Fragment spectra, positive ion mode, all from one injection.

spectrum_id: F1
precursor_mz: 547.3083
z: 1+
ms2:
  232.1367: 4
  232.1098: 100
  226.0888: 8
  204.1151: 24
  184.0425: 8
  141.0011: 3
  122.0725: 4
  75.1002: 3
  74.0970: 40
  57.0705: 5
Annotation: Low-mass fragments fit 74.0970 C4H12N+, 57.0705 C4H9+. No formula scored well. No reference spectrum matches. Eluted at 542 s.

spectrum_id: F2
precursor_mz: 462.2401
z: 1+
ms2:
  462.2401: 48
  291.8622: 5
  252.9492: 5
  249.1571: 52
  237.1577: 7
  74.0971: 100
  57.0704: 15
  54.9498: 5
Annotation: Low-mass fragments fit 74.0971 C4H12N+, 57.0704 C4H9+. Ranked ion formulas (unconfirmed): C25H37NO5P+, score 0.29. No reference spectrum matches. Eluted at 548 s.

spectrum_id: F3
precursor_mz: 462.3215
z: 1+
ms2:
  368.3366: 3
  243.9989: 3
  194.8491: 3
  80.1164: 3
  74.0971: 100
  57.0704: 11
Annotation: Tentative composition C27H44NO5+. Confidence 0.65. Eluted at 554 s.
Peak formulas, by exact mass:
57.0704 C4H9+
74.0971 C4H12N+

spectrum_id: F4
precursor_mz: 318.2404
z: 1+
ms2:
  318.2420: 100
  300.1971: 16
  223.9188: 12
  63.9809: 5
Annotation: Composition C18H33NNaO2+; not identified further. Another ion of the same compound would help confirm this. Eluted at 597 s.

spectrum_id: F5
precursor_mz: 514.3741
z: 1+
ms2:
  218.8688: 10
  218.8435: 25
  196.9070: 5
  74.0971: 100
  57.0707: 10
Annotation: Tentative composition C28H52NO7+. Another ion of the same compound would help confirm this. Confidence 0.55. Eluted at 609 s.
Peak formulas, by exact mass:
57.0707 C4H9+
74.0971 C4H12N+

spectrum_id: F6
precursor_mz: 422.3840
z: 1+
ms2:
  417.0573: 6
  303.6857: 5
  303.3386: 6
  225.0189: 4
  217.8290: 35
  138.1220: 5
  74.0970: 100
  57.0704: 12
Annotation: Low-mass fragments fit 74.0970 C4H12N+, 57.0704 C4H9+. No formula scored well. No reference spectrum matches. Eluted at 610 s.

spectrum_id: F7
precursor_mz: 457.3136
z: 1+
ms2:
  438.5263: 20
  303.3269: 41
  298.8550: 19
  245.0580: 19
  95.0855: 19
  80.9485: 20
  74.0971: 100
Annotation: Low-mass fragments fit 95.0855 C7H11+, 74.0971 C4H12N+. No formula scored well. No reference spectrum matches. Eluted at 648 s.

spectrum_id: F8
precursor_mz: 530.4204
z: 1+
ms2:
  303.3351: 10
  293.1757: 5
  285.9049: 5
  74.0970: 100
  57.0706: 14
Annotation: Tentative composition C33H56NO4+. Confidence 0.83. Eluted at 654 s.
Peak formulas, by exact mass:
57.0706 C4H9+
74.0970 C4H12N+
293.1757 C17H25O4+

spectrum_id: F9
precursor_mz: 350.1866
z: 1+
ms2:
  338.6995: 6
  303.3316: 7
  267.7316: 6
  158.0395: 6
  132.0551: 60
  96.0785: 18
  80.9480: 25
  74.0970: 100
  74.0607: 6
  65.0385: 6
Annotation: Low-mass fragments fit 74.0970 C4H12N+, 74.0607 C3H8NO+, 65.0385 C5H5+. No formula scored well. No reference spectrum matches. Eluted at 681 s.

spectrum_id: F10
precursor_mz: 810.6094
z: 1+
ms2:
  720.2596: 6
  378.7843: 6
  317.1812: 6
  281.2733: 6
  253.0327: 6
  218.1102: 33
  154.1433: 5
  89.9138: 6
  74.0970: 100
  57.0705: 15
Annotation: Low-mass fragments fit 74.0970 C4H12N+, 57.0705 C4H9+. No formula scored well. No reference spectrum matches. Eluted at 718 s.

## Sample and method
Source given for the study: environmental samples
Mass spectrometer: Q Exactive
Material: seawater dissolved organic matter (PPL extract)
Method: LC-MS/MS positive mode, Q Exactive
Setting: shipboard incubation experiment
Project: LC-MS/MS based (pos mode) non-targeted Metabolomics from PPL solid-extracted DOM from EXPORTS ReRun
Tags: dom, EXPORTS, Marine Metabolomics
Accession: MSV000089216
